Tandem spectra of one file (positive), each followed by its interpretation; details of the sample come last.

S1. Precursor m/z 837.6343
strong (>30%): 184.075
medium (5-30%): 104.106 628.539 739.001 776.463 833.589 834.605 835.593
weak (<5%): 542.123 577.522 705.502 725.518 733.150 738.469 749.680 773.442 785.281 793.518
A weak lead: PC 36:1;O2, C44H86NO10P, [M+NH4]+. Confidence 0.58. tR 279 s.
Assigned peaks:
104.106 = C5H14NO+
705.502 = C38H74O9P+

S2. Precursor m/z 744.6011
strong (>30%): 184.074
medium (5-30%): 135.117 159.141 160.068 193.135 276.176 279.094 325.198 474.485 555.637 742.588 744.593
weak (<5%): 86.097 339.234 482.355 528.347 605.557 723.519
A weak lead: SM 36:3;O2, C41H79N2O6P, [M+NH4]+. Confidence 0.58. tR 296 s.
Assigned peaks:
86.097 = C5H12N+
135.117 = C10H15+
276.176 = C20H22N+
339.234 = C23H31O2+

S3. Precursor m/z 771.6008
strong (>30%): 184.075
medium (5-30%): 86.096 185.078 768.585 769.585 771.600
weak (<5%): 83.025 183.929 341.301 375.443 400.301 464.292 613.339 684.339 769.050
Ion formula probably C43H84N2O7P+. tR 300 s.
Assigned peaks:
86.096 = C5H12N+
771.600 = C43H84N2O7P+ (precursor)

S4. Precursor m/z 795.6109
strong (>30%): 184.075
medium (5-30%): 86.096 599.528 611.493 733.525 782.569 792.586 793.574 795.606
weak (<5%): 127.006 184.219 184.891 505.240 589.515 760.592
A weak lead: PC O-38:5, C46H84NO7P, [M+H]+. What was isolated is the M+1 isotope of that ion. Confidence 0.61. tR 302 s.

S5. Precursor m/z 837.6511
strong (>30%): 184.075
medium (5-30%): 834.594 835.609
Ion formula probably C48H90N2O7P+. Confidence 0.74. tR 338 s.

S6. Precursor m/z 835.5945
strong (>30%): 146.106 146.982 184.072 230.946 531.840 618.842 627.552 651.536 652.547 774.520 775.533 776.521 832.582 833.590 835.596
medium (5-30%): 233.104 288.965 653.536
Ion formula probably C47H84N2O8P+. tR 411 s.
Assigned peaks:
146.982 = C4H4O4P+
184.072 = C5H15NO4P+
776.521 = C44H75NO8P+ loss of C3H9N

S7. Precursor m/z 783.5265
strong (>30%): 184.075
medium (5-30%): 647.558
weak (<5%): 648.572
A weak lead: PC 34:6;O, C42H72NO9P, [M+NH4]+. Confidence 0.58. tR 433 s.

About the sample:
Organism or sample type: Homo sapiens
MS platform: maXis
Preparation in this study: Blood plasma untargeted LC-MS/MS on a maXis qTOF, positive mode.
Clinical group: before antibiotics
Time: 000 min after dosing
Material: blood plasma
Treatment: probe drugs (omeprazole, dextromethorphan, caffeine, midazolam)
Method: LC-MS/MS positive mode maXis
Project: INN - Drug Metabolism Blood
